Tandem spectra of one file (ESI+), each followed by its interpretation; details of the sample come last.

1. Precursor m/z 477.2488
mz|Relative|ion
76.037|5|
93.068|5|
105.034|32|C7H5O+
117.091|21|C6H13O2+
119.082|3|
125.095|7|
145.102|4|C11H13+
157.099|3|
159.115|3|
163.076|100|C10H11O2+
164.080|16|
239.129|19|
240.129|3|
261.111|70|
262.117|9|
475.265|6|
Interpretation: C26H37O8+; most likely C13H18O4 as [2M+H]+. No structure assigned. This ion alone may not settle the call. (p = 0.79). Retention 216 s.

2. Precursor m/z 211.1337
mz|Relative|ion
77.039|6|C6H5+
81.034|4|C5H5O+
83.087|5|
87.082|3|
94.071|6|
95.048|7|
95.089|4|
105.033|64|C7H5O+
106.034|3|
107.085|4|
113.060|4|C6H9O2+ loss of C6H10O
123.083|3|
131.084|6|
135.119|10|
147.119|4|
149.060|100|C9H9O2+ loss of C3H10O
150.064|4|
157.101|4|C12H13+ loss of 3 H2O
166.148|3|
175.110|5|
175.149|5|
176.113|4|
177.132|4|
190.061|4|
193.121|8|
193.161|3|
200.078|6|
211.134|24|precursor
Interpretation: Composition C12H19O3+; not identified further. This scan alone may not settle the call. (p = 0.97). Retention 223 s.

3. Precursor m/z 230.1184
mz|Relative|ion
79.053|10|
82.066|7|C5H8N+
82.083|5|
91.054|17|C7H7+
92.058|8|
100.090|7|
103.051|5|
105.036|9|
121.103|5|
122.975|6|
124.077|6|
128.030|8|
128.078|5|
129.110|12|
130.049|6|
131.047|5|
131.086|7|C10H11+ loss of C4H5NO2
133.100|10|C10H13+ loss of C4H3NO2
151.135|5|
165.089|5|
167.074|16|C12H9N+•
168.081|7|C12H10N+ loss of C2H6O2
169.102|5|C13H13+ loss of CH3NO2
182.097|10|C13H12N+ loss of CH4O2
184.112|62|C13H14N+ loss of CH2O2
197.015|5|
220.101|6|
230.118|100|precursor
Interpretation: C14H16NO2+; most likely C14H15NO2 as [M+H]+. No structure assigned. (p = 0.70). Retention 238 s.

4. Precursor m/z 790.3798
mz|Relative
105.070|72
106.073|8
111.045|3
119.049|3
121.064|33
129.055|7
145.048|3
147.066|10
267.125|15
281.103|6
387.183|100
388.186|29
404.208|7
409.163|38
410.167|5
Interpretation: Low-mass fragments fit 147.066 C6H11O4+, 129.055 C6H9O3+, 105.070 C8H9+. Retention 243 s.

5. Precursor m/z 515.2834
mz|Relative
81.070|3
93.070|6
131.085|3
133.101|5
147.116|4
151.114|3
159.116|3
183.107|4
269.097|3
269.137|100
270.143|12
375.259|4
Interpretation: Ion formula probably C24H44NaO10+. This ion alone may not settle the call. Retention 246 s.

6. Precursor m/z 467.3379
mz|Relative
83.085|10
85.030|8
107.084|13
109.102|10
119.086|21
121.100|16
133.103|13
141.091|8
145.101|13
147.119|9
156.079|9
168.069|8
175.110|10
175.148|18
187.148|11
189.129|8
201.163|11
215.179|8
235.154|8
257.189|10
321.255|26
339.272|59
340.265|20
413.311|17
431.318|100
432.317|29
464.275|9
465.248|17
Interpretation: Composition C27H47O6+; not identified further. Retention 256 s.

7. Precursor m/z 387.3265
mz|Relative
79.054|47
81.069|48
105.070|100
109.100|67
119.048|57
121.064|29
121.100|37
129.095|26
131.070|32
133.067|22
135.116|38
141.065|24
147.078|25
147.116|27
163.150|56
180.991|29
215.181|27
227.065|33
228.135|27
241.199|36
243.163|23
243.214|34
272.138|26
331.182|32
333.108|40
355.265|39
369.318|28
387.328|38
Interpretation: Composition C26H43O2+; not identified further. Some main peaks are unassigned, so the spectrum may be mixed. Retention 266 s.

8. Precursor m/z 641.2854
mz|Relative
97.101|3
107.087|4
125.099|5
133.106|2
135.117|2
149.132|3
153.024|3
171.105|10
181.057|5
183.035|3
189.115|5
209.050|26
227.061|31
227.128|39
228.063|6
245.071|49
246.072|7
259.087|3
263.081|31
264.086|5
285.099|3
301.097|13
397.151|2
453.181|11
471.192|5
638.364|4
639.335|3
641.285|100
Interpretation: Low-mass fragments fit 149.132 C11H17+, 135.117 C10H15+. Retention 269 s.

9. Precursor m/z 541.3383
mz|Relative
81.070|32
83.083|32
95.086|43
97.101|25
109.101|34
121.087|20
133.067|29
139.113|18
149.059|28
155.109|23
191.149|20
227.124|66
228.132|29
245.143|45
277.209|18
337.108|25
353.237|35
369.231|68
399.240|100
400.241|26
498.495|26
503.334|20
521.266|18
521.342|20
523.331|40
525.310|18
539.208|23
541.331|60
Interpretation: Low-mass fragments fit 109.101 C8H13+, 97.101 C7H13+, 95.086 C7H11+, 81.070 C6H9+. Retention 288 s.

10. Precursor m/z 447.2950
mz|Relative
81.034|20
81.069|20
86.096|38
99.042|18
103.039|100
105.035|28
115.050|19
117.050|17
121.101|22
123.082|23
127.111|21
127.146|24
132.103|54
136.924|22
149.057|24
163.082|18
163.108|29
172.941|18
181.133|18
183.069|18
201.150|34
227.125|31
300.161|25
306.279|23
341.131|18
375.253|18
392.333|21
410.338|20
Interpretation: Low-mass fragments fit 163.108 C6H15N2O3+, 121.101 C9H13+, 115.050 C4H7N2O2+, 103.039 C4H7O3+, 86.096 C5H12N+, 81.034 C5H5O+. Possible markers: 86.096 (leucine or isoleucine immonium). Retention 288 s.

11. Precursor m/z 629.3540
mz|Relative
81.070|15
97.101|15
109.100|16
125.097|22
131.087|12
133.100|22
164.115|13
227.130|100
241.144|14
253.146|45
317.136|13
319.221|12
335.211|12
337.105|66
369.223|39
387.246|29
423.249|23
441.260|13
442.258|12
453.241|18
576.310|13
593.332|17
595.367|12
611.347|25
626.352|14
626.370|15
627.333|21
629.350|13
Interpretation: Ranked ion formulas (unconfirmed): C31H50N4NaO8+, score 0.13. Neutral losses: H2S to 595.367, 2 H2O to 593.332. Low-mass fragments fit 97.101 C7H13+, 81.070 C6H9+. Retention 288 s.

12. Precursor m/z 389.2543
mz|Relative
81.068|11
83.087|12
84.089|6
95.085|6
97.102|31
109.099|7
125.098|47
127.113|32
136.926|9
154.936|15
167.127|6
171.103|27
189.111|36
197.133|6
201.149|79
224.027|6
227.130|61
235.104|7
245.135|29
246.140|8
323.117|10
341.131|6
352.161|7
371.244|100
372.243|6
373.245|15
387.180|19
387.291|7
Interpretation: Neutral losses: H2O to 371.244. Low-mass fragments fit 95.085 C7H11+. Retention 289 s.

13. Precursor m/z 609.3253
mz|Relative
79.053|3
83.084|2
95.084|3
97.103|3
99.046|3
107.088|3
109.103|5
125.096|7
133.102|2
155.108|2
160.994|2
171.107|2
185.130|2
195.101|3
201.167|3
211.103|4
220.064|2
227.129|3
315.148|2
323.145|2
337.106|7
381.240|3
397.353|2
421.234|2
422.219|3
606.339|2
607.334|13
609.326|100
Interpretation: Ion formula probably C30H50NaO11+. This ion alone may not settle the call. Retention 294 s.

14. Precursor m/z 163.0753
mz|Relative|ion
75.040|3|
91.055|7|
93.070|4|C7H9+ loss of C3H2O2
97.063|3|
105.033|24|C7H5O+ loss of C3H6O
106.039|4|
109.063|3|
116.968|3|
119.049|19|C8H7O+ loss of C2H4O
134.098|3|
137.013|4|
137.045|4|
139.970|4|
163.075|100|precursor
Interpretation: C10H11O2+; most likely C10H10O2 as [M+H]+. No structure assigned. This scan alone may not settle the call. (p = 0.89). Retention 302 s.
Ranked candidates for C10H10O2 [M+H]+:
Benzoylacetone, CC(=O)CC(=O)c1ccccc1, p=0.35
3-methyl-2,4-benzodioxepine, CC1OC=c2ccccc2=CO1, p=0.14
Allyl benzoate, C=CCOC(=O)c1ccccc1, p=0.13
other, p=0.38

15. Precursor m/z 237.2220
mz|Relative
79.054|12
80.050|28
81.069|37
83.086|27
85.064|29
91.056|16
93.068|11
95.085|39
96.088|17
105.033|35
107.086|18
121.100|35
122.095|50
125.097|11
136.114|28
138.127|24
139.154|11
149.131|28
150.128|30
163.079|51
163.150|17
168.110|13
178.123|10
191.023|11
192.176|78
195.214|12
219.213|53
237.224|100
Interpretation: Low-mass fragments fit 125.097 C8H13O+, 107.086 C8H11+, 83.086 C6H11+, 81.069 C6H9+, 79.054 C6H7+. Retention 307 s.

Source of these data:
Organism or sample type: Homo sapiens
Mass spectrometer: maXis
Clinical group: rotavirus vaccine responder
Extract: 90% ethanol
Material: stool
Cesarean delivery: No
Treatment: antibiotic use: <1 month
Dataset: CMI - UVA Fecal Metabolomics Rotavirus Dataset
Keywords: CMI, GNPS, Fecal, Metabolomics
